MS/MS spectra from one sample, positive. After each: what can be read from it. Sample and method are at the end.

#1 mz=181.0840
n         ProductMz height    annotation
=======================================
1         95.050    23        C6H7O+ loss of C4H6O2
2         139.040   100       C7H7O3+ loss of C3H6
3         141.958   34
4         163.150   27
Assignment: [M+H]+ of C10H12O3; best candidate, uncertain: Propylparaben, CCCOC(=O)c1ccc(O)cc1. Likely class: Benzene and substituted derivatives. (p = 0.68). Observed at 4.3 min.
Chance of each structure for C10H12O3 [M+H]+: Propylparaben, CCCOC(=O)c1ccc(O)cc1, p=0.68; Isopropylparaben, CC(C)OC(=O)c1ccc(O)cc1, p=0.20; other, p=0.12

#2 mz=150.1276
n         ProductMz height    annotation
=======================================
1         85.448    7
2         91.056    60        C7H7+ loss of C3H9N
3         114.156   7
4         150.127   100       C10H16N+ (precursor)
Assignment: Composition C10H16N+; not identified further. Likely class: Benzene and substituted derivatives. This scan alone may not settle the call. (p = 0.97). Observed at 4.1 min.

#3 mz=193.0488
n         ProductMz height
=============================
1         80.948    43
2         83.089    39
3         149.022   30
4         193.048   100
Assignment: Composition C10H9O4+; not identified further. This scan alone may not settle the call. Observed at 4.2 min.

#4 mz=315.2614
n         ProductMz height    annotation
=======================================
1         212.201   100       C13H26NO+ loss of C4H9NO2
2         213.206   11
3         315.264   23        C17H35N2O3+ (precursor)
Assignment: [M+H]+ of C17H34N2O3; best candidate, uncertain: 2-[3-(decanoylamino)propyl-dimethylazaniumyl]acetate, CCCCCCCCCC(=O)NCCC[N+](C)(C)CC(=O)[O-]. (p = 0.54). Observed at 4.0 min.
Chance of each structure for C17H34N2O3 [M+H]+: 2-[3-(decanoylamino)propyl-dimethylazaniumyl]acetate, CCCCCCCCCC(=O)NCCC[N+](C)(C)CC(=O)[O-], p=0.54; other, p=0.46

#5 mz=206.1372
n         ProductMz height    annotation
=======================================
1         102.055   21        C4H8NO2+ loss of C5H12O2
2         161.027   8
3         175.117   5
4         188.126   48        C9H18NO3+ loss of H2O
5         203.048   7
6         206.140   100       C9H20NO4+ (precursor)
Assignment: C9H20NO4+; most likely C9H19NO4 as [M+H]+. No structure assigned. (p = 0.77). Observed at 4.5 min.
Chance of each structure for C9H19NO4 [M+H]+: Dexpanthenol, CC(C)(CO)C(O)C(=O)NCCCO, p=0.34; other, p=0.66

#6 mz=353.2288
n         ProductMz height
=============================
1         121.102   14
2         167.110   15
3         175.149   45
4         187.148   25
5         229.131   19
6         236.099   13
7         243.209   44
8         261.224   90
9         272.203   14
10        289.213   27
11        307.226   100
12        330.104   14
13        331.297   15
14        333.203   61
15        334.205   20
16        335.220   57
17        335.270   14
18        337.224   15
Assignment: Best ion formula, uncertain: C20H33O5+. Observed at 4.6 min.

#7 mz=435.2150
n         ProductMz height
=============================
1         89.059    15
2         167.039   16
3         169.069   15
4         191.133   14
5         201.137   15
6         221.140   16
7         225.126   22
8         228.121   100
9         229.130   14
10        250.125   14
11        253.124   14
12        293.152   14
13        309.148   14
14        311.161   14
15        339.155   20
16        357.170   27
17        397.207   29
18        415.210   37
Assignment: Composition C24H32FO6+; not identified further. This scan alone may not settle the call. Some main peaks are unassigned, so the spectrum may be mixed. Observed at 4.2 min.

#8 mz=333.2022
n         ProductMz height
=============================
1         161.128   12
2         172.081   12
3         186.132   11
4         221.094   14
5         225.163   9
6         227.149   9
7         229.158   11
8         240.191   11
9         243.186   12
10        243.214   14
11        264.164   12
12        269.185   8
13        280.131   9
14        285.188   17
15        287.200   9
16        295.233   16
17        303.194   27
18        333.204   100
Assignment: Best ion formula, uncertain: C20H29O4+. This scan alone may not settle the call. Observed at 4.4 min.

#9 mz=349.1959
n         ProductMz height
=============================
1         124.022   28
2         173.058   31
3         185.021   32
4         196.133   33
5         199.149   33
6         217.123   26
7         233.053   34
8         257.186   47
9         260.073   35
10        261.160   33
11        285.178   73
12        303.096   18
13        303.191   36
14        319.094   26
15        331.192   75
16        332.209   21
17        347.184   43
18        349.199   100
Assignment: Best ion formula, uncertain: C18H30NaO5+. Another ion of the same compound would help confirm this. Some main peaks are unassigned, so the spectrum may be mixed. Observed at 4.0 min.

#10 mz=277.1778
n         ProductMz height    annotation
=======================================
1         97.066    2         C6H9O+ loss of C11H16O2
2         109.063   2         C7H9O+ loss of C10H16O2
3         110.073   2
4         121.066   2         C8H9O+ loss of C9H16O2
5         121.101   5         C9H13+ loss of C8H12O3
6         123.082   7         C8H11O+ loss of C9H14O2
7         123.117   2         C9H15+ loss of C8H10O3
8         139.118   3
9         149.134   1
10        162.136   1
11        173.130   3         C13H17+ loss of C4H8O3
12        203.179   1         C15H23+ loss of C2H2O3
13        213.162   4         C16H21+ loss of CH2O2 + H2O
14        231.175   13        C16H23O+ loss of CH2O2
15        232.177   3
16        259.172   5         C17H23O2+ loss of H2O
17        260.175   2
18        277.179   100       C17H25O3+ (precursor)
Assignment: Composition C17H25O3+; not identified further. This scan alone may not settle the call. (p = 0.92). Observed at 4.3 min.

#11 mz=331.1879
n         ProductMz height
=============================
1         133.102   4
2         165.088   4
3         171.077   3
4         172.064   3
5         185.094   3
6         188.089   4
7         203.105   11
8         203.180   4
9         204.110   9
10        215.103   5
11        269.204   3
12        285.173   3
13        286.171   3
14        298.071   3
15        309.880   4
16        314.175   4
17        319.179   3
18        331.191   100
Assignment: Composition C20H27O4+; not identified further. This scan alone may not settle the call. Observed at 4.3 min.

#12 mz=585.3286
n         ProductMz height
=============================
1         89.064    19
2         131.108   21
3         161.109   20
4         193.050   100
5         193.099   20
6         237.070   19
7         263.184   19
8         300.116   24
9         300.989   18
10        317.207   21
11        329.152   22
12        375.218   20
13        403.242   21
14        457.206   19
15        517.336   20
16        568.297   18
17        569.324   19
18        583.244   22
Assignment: Fragments with one fitting formula: 131.108 C7H15O2+. No confident formula. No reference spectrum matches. Observed at 4.0 min.

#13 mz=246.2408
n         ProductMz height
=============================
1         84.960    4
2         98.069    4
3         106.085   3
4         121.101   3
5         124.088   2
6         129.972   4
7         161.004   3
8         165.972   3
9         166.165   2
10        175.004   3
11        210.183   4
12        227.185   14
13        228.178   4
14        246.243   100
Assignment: Composition C14H32NO2+; not identified further. This scan alone may not settle the call. Observed at 4.0 min.

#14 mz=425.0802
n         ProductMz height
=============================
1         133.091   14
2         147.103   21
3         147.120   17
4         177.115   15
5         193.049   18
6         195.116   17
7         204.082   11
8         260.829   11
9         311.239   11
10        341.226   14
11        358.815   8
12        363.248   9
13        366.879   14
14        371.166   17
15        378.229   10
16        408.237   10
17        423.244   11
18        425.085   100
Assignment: Composition C20H18NaO9+; not identified further. Another ion of the same compound would help confirm this. Observed at 4.2 min.

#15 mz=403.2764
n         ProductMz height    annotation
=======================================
1         101.061   4         C5H9O2+
2         114.967   4
3         118.087   19        C5H12NO2+
4         119.092   4
5         226.217   100       C14H28NO+ loss of C6H11NO5
6         227.219   26
7         243.161   7         C13H23O4+ loss of C7H16N2O2
8         270.242   38        C16H32NO2+ loss of C4H7NO4
9         270.324   2
10        271.249   16
11        284.220   3
12        284.249   4
13        347.197   3
14        385.190   3
15        385.271   2
16        401.172   3
17        401.235   4
Assignment: Best ion formula, uncertain: C20H39N2O6+. (p = 0.67). Observed at 4.5 min.
Chance of each structure for C20H38N2O6 [M+H]+: CCCCCCCCCCCC(=O)N(CCO)CCN(CC(=O)O)CC(=O)O, p=0.28; CCCCCCCCCCCC(=O)NCCN(CCOCC(=O)O)CC(=O)O, p=0.10; other, p=0.62

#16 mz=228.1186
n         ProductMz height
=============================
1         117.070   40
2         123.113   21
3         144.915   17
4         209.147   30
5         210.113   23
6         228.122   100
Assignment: Composition C9H19NNaO4+; not identified further. Another ion of the same compound would help confirm this. Observed at 4.4 min.

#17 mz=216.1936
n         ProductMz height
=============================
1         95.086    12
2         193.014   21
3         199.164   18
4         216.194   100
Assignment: Composition C12H26NO2+; not identified further. This scan alone may not settle the call. Observed at 4.6 min.

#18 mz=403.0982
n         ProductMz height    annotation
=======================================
1         109.106   4
2         144.068   4
3         149.024   6         C8H5O3+
4         193.050   100       C10H9O4+
5         193.097   3
6         194.055   21
7         195.059   3
8         237.076   50        C12H13O5+ loss of C8H6O4
9         238.079   8
10        297.040   4
11        313.071   4
12        341.068   26        C18H13O7+ loss of C2H6O2
13        342.066   7
14        359.072   25        C18H15O8+ loss of C2H4O
15        360.080   4
16        385.091   54        C20H17O8+ loss of H2O
17        385.224   3
18        386.109   6
Assignment: [M+H]+ of C20H18O9; best candidate, uncertain: O=C(O)c1ccc(C(=O)OCCOC(=O)c2ccc(C(=O)OCCO)cc2)cc1. Likely class: Benzene and substituted derivatives. (p = 0.56). Observed at 4.2 min.
Chance of each structure for C20H18O9 [M+H]+: O=C(O)c1ccc(C(=O)OCCOC(=O)c2ccc(C(=O)OCCO)cc2)cc1, p=0.56; O=C(O)c1ccc(C(=O)OCCOCCOC(=O)c2ccc(C(=O)O)cc2)cc1, p=0.03; other, p=0.41

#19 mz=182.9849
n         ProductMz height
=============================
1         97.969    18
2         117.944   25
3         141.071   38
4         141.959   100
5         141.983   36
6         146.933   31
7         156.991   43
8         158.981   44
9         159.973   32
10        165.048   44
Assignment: Reads as inorganic or metal-containing ion. This scan alone may not settle the call. (p = 0.78). Observed at 4.0 min.

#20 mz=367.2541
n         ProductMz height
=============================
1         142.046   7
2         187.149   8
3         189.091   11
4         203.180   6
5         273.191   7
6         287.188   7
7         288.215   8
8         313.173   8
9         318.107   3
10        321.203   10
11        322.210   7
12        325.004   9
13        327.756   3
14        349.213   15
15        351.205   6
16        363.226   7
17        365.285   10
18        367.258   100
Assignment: Best ion formula, uncertain: C18H36N2NaO4+. Another ion of the same compound would help confirm this. Observed at 4.6 min.

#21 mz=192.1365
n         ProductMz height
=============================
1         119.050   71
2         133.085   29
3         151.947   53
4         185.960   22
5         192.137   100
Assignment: Best ion formula, uncertain: C12H18NO+. Observed at 4.3 min.

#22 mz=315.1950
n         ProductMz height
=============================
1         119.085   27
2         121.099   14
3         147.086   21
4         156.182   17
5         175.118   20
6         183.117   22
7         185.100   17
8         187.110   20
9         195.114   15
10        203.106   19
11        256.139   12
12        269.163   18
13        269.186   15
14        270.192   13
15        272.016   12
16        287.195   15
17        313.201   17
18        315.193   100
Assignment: Best ion formula, uncertain: C20H27O3+. Observed at 4.2 min.

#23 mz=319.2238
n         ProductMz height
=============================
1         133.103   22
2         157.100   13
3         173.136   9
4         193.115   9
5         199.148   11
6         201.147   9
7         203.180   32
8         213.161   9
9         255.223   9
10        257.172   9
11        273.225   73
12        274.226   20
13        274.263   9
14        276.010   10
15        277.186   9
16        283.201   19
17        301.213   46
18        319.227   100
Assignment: Composition C20H31O3+; not identified further. This scan alone may not settle the call. Observed at 4.3 min.

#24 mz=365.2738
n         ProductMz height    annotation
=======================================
1         97.070    3
2         126.053   6
3         129.995   3
4         176.889   2
5         186.051   4
6         240.234   11        C15H30NO+ loss of C4H8NNaO2
7         259.203   2
8         262.210   9
9         263.218   3
10        273.206   2
11        275.118   2
12        283.117   2
13        286.096   2
14        307.273   26
15        308.270   2
16        333.214   2
17        348.300   2
18        365.278   100       C19H38N2NaO3+ (precursor)
Assignment: [M+Na]+ of C19H38N2O3; a weak lead is Lauramidopropyl betaine, CCCCCCCCCCCC(=O)NCCC[N+](C)(C)CC(=O)[O-] or something close to it. (p = 0.56). Observed at 4.6 min.
Chance of each structure for C19H38N2O3 [M+Na]+: Lauramidopropyl betaine, CCCCCCCCCCCC(=O)NCCC[N+](C)(C)CC(=O)[O-], p=0.56; other, p=0.44

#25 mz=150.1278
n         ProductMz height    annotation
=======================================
1         81.944    4
2         119.086   27        C9H11+ loss of CH5N
3         150.129   100       C10H16N+ (precursor)
Assignment: Composition C10H16N+; not identified further. Likely class: Benzene and substituted derivatives. This scan alone may not settle the call. (p = 0.98). Observed at 4.3 min.

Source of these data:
Mass spectrometer: maXis
Preparation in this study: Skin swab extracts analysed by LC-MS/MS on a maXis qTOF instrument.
Run type: pooled QC
Project: skin swabs
